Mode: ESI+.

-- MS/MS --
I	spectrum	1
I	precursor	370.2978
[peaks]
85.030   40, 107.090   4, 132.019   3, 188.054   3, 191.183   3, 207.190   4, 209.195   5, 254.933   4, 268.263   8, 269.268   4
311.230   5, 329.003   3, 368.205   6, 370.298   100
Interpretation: Best ion formula, uncertain: C21H40NO4+. It comes off at 316 s.
Assigned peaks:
  m/z 370.298 C21H40NO4+ (precursor)
  m/z 268.263 C17H34NO+ loss of C4H6O3
  m/z 85.030 C4H5O2+

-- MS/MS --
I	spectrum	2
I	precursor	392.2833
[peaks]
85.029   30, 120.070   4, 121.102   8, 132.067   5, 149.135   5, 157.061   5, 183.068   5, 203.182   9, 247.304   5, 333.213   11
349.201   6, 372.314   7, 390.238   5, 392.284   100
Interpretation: Fragments with one fitting formula: 121.102 C9H13+, 85.029 C4H5O2+. No confident formula. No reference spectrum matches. It comes off at 316 s.

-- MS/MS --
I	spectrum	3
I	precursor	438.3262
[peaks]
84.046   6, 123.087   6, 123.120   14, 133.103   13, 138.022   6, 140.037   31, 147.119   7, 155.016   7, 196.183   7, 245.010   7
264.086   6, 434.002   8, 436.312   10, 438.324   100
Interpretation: Fragments with one fitting formula: 84.046 C4H6NO+. Possible markers: 84.046 (glutamate or glutamine fragment). No confident formula. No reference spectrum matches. It comes off at 316 s.

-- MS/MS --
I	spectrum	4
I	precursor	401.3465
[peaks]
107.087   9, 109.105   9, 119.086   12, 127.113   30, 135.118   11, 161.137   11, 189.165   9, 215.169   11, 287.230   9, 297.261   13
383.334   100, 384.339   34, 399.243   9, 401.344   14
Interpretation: Precursor loses H2O to 383.334. Fragments with one fitting formula: 135.118 C10H15+, 119.086 C9H11+. No confident formula. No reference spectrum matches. It comes off at 316 s.

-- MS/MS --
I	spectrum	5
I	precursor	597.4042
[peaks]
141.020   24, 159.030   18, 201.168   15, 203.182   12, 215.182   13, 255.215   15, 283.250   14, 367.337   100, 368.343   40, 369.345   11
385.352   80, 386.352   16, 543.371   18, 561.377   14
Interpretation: Best ion formula, uncertain: C33H57O9+. This scan alone may not settle the call. It comes off at 317 s.

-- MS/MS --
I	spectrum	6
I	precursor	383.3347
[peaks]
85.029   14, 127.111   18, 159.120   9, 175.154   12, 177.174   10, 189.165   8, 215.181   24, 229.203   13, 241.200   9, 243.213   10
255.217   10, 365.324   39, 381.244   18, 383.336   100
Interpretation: Precursor loses H2O to 365.324. Fragments with one fitting formula: 85.029 C4H5O2+. No confident formula. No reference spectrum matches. It comes off at 317 s.

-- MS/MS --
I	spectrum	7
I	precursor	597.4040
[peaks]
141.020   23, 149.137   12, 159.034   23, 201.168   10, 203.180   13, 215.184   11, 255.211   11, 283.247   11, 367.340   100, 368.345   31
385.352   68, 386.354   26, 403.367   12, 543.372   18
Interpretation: Composition C33H57O9+; not identified further. This scan alone may not settle the call. It comes off at 317 s.

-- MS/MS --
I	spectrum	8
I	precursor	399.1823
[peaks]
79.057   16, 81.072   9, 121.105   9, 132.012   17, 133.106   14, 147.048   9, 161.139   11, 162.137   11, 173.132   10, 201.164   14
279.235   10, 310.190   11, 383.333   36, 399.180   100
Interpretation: Fragments with one fitting formula: 161.139 C6H17N4O+. No confident formula. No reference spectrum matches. It comes off at 318 s.

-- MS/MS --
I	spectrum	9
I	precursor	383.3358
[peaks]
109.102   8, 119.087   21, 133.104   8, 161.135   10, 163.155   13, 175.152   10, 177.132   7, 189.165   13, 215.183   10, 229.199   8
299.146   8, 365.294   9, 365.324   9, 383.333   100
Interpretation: Precursor loses H2O to 365.324. Fragments with one fitting formula: 163.155 C6H19N4O+, 109.102 C8H13+. No confident formula. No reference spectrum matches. It comes off at 319 s.

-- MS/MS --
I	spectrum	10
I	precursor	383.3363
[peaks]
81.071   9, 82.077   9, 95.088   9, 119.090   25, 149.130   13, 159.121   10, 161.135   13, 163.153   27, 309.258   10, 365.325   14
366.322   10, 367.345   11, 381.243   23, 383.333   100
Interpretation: Precursor loses H2O to 365.325. Fragments with one fitting formula: 81.071 C6H9+. No confident formula. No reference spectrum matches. It comes off at 320 s.

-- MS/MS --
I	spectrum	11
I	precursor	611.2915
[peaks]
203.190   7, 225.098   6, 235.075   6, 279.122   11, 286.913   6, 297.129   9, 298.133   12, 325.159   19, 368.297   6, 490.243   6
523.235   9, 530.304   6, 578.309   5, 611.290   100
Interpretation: Best ion formula, uncertain: C35H39N4O6+. This scan alone may not settle the call. It comes off at 321 s.
Assigned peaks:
  m/z 611.290 C35H39N4O6+ (precursor)
  m/z 523.235 C31H31N4O4+ loss of C4H8O2
  m/z 325.159 C24H21O+
  m/z 298.133 C20H16N3+
  m/z 297.129 C22H17O+
  m/z 235.075 C16H11O2+
  m/z 225.098 C9H13N4O3+

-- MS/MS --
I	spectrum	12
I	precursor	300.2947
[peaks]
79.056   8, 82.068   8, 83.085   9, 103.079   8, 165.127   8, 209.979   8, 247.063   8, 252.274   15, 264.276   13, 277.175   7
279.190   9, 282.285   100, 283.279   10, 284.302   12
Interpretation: Precursor loses H2O to 282.285. Fragments with one fitting formula: 83.085 C6H11+. No confident formula. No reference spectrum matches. It comes off at 324 s.

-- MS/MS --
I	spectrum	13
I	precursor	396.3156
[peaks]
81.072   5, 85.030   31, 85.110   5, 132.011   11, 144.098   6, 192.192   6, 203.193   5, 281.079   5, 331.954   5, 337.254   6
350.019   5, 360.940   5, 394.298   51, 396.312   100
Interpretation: No confident formula. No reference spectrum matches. It comes off at 324 s.

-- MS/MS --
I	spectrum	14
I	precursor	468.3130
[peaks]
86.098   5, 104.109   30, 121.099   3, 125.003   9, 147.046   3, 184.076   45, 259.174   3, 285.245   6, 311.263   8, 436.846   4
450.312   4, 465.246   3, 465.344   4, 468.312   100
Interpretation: Composition C22H47NO7P+; not identified further. Likely class: Glycerophospholipids. This scan alone may not settle the call. It comes off at 325 s.
Assigned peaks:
  m/z 468.312 C22H47NO7P+ (precursor)
  m/z 184.076 C12H10NO+

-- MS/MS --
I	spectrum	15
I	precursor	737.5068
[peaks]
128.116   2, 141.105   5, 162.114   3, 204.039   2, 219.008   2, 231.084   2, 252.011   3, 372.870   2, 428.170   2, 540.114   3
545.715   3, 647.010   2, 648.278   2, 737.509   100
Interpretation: Best ion formula, uncertain: C36H74NaO13+. Another ion of the same compound would help confirm this. It comes off at 325 s.

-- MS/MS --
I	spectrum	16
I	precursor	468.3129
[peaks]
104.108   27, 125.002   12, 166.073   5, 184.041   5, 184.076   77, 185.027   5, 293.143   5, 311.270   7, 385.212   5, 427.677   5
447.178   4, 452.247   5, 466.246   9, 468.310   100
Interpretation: Composition C22H47NO7P+; not identified further. Likely class: Glycerophospholipids. This scan alone may not settle the call. It comes off at 327 s.
Assigned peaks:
  m/z 468.310 C22H47NO7P+ (precursor)
  m/z 184.076 C12H10NO+

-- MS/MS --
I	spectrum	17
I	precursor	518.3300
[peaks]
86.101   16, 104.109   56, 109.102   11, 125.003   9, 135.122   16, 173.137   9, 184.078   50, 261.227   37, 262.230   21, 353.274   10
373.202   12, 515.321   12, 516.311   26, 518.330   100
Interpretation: Fragments with one fitting formula: 109.102 C8H13+. No confident formula. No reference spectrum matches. It comes off at 330 s.

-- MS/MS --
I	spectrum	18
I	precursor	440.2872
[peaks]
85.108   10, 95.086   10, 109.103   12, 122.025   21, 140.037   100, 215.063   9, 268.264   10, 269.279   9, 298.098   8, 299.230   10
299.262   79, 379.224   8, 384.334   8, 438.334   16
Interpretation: Fragments with one fitting formula: 95.086 C7H11+. No confident formula. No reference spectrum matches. It comes off at 330 s.

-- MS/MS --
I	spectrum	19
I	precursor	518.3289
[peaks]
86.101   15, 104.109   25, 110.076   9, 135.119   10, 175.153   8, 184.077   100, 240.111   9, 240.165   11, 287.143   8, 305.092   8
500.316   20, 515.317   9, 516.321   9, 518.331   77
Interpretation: Precursor loses H2O to 500.316. No confident formula. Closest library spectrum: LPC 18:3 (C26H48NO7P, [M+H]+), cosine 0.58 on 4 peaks; too weak to name it. It comes off at 331 s.

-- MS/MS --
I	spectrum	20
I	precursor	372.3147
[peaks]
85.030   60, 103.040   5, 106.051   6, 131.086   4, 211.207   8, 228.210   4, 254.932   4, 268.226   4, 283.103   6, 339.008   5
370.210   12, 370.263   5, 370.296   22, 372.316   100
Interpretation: Fragments with one fitting formula: 131.086 C10H11+, 85.030 C4H5O2+. No confident formula. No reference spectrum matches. It comes off at 332 s.

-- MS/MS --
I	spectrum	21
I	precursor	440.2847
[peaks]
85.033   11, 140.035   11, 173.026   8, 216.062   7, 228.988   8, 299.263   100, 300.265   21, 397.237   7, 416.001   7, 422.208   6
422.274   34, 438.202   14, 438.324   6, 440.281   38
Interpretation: Precursor loses H2O to 422.274. Fragments with one fitting formula: 140.035 C6H6NO3+. No confident formula. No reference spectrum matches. It comes off at 332 s.

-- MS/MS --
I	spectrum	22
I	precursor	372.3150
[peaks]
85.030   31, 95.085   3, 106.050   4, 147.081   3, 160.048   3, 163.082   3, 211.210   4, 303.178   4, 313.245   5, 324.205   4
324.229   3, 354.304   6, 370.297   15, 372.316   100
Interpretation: Precursor loses H2O to 354.304. Fragments with one fitting formula: 106.050 C3H8NO3+, 95.085 C7H11+. No confident formula. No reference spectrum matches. It comes off at 333 s.

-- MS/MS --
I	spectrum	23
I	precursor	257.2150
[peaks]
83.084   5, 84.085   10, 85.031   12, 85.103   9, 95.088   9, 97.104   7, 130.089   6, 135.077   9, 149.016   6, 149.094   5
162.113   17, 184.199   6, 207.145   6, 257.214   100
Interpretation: No confident formula. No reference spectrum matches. It comes off at 334 s.

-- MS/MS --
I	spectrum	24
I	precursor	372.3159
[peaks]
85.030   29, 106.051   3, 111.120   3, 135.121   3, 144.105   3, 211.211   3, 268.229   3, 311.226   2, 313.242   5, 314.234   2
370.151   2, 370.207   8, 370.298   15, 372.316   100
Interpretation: Precursor loses C3H9N to 313.242. No confident formula. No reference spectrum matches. It comes off at 336 s.

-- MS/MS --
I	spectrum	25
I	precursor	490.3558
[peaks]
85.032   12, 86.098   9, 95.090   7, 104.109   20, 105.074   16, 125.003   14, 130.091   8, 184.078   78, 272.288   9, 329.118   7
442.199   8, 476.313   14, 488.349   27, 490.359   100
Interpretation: No confident formula. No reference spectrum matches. It comes off at 336 s.

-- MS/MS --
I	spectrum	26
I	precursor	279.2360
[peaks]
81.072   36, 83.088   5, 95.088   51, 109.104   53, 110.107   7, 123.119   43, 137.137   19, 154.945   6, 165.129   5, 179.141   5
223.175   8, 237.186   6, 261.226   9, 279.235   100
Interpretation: Precursor loses H2O to 261.226, C4H8 to 223.175. No confident formula. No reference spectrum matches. It comes off at 337 s.

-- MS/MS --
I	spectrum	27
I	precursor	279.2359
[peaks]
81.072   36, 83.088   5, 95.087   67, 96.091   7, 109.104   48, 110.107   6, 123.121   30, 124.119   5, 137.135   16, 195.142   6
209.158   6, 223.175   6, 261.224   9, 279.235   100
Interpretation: Precursor loses H2O to 261.224. No confident formula. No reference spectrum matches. It comes off at 338 s.

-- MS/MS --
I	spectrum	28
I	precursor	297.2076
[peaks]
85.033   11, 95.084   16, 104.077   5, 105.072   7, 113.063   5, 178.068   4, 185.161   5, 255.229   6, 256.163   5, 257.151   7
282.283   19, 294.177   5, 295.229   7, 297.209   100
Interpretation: Best ion formula, uncertain: C17H29O4+. This spectrum alone may not be enough to confirm it. It comes off at 340 s.

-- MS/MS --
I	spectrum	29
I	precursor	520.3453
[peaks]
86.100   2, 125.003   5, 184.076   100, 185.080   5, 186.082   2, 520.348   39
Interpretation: C26H51NO7P+; most likely C26H50NO7P as [M+H]+. No structure assigned. Likely class: Glycerophospholipids. It comes off at 343 s.
Assigned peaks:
  m/z 184.076 C12H10NO+

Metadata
Sample origin: Homo sapiens
Acquired on: impact
Clinical group: healthy
Time: day 12
Method: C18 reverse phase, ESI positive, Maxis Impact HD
Extract: ethanol-water (9:1)
Material: feces
Data set: Malawi Legume Study
